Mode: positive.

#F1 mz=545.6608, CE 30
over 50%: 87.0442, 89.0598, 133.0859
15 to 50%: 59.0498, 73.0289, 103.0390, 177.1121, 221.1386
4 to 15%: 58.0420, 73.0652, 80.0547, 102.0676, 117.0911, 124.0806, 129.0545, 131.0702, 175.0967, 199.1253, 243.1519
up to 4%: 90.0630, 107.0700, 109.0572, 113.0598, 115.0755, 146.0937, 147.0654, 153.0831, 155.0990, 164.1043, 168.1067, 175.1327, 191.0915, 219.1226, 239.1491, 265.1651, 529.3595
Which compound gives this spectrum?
Fragments with one fitting formula: 131.0702 C6H11O3+, 129.0545 C6H9O3+, 117.0911 C6H13O2+, 103.0390 C4H7O3+, 89.0598 C4H9O2+, 87.0442 C4H7O2+, 73.0652 C4H9O+, 73.0289 C3H5O2+, 59.0498 C3H7O+. The spectrum may be mixed. Eluted at 595 s.

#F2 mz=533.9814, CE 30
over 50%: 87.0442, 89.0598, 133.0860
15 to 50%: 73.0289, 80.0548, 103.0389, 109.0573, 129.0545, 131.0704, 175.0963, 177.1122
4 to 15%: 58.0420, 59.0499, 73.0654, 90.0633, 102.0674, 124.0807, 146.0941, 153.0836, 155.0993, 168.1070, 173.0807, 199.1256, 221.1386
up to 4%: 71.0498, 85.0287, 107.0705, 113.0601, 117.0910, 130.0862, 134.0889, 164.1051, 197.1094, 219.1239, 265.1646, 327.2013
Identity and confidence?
Fragments with one fitting formula: 131.0704 C6H11O3+, 129.0545 C6H9O3+, 103.0389 C4H7O3+, 89.0598 C4H9O2+, 87.0442 C4H7O2+, 73.0654 C4H9O+, 73.0289 C3H5O2+. The spectrum may be mixed. Eluted at 595 s.

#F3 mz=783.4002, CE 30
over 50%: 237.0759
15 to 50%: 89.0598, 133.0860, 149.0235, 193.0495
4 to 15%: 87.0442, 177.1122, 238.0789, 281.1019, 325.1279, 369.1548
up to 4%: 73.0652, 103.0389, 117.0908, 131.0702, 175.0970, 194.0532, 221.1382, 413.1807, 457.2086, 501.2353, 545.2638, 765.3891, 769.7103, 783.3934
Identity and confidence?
Fragments with one fitting formula: 89.0598 C4H9O2+, 87.0442 C4H7O2+. Eluted at 595 s.

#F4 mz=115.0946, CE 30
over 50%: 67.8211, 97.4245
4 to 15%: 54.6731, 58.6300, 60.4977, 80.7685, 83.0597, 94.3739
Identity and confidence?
Best ion formula, uncertain: C6H12NO+. The selected precursor is its M+1 isotope peak. Eluted at 597 s.

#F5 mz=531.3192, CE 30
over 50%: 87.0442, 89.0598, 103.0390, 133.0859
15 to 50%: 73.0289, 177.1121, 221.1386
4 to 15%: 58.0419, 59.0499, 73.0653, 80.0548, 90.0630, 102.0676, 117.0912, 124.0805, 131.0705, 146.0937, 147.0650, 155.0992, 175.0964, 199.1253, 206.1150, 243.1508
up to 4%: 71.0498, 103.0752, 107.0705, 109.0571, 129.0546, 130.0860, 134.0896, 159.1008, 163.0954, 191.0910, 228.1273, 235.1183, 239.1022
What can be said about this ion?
Fragments with one fitting formula: 131.0705 C6H11O3+, 117.0912 C6H13O2+, 103.0390 C4H7O3+, 89.0598 C4H9O2+, 87.0442 C4H7O2+, 73.0653 C4H9O+, 73.0289 C3H5O2+, 59.0499 C3H7O+. The spectrum may be mixed. Eluted at 597 s.

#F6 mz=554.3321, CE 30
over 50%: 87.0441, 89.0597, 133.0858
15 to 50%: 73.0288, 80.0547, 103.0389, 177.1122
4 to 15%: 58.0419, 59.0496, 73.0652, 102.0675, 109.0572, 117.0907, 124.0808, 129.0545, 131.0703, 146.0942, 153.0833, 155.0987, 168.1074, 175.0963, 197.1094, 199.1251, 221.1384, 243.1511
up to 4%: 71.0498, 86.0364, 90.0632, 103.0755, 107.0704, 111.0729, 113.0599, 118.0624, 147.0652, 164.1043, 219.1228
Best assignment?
Fragments with one fitting formula: 131.0703 C6H11O3+, 129.0545 C6H9O3+, 103.0389 C4H7O3+, 89.0597 C4H9O2+, 87.0441 C4H7O2+, 73.0652 C4H9O+, 73.0288 C3H5O2+. The spectrum may be mixed. Eluted at 599 s.

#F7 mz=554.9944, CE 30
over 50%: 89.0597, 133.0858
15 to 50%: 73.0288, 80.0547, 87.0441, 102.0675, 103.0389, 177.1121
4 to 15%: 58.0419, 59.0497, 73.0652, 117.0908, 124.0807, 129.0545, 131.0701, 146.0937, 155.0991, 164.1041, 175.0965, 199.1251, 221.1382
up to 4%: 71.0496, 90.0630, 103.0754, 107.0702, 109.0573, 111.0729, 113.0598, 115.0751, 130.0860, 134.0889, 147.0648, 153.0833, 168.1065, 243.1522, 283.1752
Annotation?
Fragments with one fitting formula: 131.0701 C6H11O3+, 103.0389 C4H7O3+, 89.0597 C4H9O2+, 87.0441 C4H7O2+, 73.0652 C4H9O+, 73.0288 C3H5O2+, 59.0497 C3H7O+. The spectrum may be mixed. Eluted at 601 s.

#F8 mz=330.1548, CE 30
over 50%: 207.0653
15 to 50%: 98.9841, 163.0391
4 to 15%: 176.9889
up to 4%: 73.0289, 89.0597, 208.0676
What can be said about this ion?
The ion is C15H24NO7+. Another ion of the same compound would help confirm this. Some main peaks are unassigned, so the spectrum may be mixed. Eluted at 603 s.

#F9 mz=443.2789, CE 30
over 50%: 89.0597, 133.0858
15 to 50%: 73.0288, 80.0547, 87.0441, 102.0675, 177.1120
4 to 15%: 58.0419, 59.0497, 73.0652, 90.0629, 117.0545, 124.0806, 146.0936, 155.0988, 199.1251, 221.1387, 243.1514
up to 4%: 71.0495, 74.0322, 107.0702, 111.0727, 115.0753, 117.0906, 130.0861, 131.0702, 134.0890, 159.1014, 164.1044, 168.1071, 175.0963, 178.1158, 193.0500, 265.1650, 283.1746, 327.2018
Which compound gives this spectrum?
Fragments with one fitting formula: 117.0545 C5H9O3+, 89.0597 C4H9O2+, 87.0441 C4H7O2+, 73.0652 C4H9O+, 73.0288 C3H5O2+, 59.0497 C3H7O+. The spectrum may be mixed. Eluted at 603 s.

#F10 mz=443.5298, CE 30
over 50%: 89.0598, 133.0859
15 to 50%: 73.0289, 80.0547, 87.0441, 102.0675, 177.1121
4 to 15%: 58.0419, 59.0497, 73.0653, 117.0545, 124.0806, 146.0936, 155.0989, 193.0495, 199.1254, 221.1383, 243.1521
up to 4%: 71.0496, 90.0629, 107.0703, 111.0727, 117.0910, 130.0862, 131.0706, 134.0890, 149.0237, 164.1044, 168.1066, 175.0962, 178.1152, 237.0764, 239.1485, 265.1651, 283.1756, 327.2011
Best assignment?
Fragments with one fitting formula: 117.0545 C5H9O3+, 89.0598 C4H9O2+, 87.0441 C4H7O2+, 73.0289 C3H5O2+, 59.0497 C3H7O+. The spectrum may be mixed. Eluted at 603 s.

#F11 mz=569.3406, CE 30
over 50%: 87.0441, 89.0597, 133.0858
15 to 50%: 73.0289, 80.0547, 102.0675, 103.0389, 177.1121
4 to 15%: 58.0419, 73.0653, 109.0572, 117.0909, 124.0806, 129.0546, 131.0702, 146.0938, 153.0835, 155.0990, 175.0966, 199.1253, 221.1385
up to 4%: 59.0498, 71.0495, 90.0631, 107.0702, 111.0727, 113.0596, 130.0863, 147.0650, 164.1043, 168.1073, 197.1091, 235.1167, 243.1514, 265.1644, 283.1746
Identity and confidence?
Fragments with one fitting formula: 131.0702 C6H11O3+, 129.0546 C6H9O3+, 117.0909 C6H13O2+, 103.0389 C4H7O3+, 89.0597 C4H9O2+, 87.0441 C4H7O2+, 73.0653 C4H9O+, 73.0289 C3H5O2+. The spectrum may be mixed. Eluted at 603 s.

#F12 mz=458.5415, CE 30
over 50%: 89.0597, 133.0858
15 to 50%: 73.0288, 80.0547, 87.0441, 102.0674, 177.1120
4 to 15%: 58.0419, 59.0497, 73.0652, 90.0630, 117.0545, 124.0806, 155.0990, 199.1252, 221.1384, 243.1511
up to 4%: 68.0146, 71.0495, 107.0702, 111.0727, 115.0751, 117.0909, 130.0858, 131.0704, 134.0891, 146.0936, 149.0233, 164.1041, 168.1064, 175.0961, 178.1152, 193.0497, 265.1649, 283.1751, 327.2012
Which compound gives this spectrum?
Fragments with one fitting formula: 117.0545 C5H9O3+, 89.0597 C4H9O2+, 87.0441 C4H7O2+, 73.0652 C4H9O+, 73.0288 C3H5O2+, 59.0497 C3H7O+. The spectrum may be mixed. Eluted at 607 s.

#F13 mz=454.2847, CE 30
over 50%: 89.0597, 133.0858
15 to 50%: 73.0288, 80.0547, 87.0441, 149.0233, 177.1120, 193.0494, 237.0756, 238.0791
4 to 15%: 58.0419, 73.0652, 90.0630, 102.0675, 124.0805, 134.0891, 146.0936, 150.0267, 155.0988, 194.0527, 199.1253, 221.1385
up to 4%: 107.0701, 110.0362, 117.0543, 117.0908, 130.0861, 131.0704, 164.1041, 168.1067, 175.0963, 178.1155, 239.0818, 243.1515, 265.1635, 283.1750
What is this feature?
Ranked ion formulas (unconfirmed): C21H46NO5P2+ (82% of fragment height). Fragments with one fitting formula: 89.0597 C4H9O2+, 87.0441 C4H7O2+, 73.0652 C4H9O+, 73.0288 C3H5O2+. The spectrum may be mixed. Eluted at 607 s.

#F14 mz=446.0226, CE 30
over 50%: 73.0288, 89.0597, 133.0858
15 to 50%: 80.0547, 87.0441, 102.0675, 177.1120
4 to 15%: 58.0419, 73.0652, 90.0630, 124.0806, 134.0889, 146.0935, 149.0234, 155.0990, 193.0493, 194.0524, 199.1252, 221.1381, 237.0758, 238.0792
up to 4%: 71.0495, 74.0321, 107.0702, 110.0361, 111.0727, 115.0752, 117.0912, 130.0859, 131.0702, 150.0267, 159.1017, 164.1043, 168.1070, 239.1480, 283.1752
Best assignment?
Fragments with one fitting formula: 89.0597 C4H9O2+, 87.0441 C4H7O2+, 73.0652 C4H9O+, 73.0288 C3H5O2+. The spectrum may be mixed. Eluted at 607 s.

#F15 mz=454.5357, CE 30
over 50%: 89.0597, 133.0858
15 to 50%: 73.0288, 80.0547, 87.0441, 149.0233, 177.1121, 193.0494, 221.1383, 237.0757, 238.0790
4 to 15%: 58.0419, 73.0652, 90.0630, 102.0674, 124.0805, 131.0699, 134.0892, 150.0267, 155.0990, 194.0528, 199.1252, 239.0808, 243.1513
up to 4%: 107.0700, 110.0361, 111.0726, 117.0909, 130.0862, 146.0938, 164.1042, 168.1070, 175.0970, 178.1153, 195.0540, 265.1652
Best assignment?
Fragments with one fitting formula: 89.0597 C4H9O2+, 87.0441 C4H7O2+, 73.0288 C3H5O2+. The spectrum may be mixed. Eluted at 607 s.

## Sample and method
Acquired on: Thermo Scientific Q Exactive Plus
MassIVE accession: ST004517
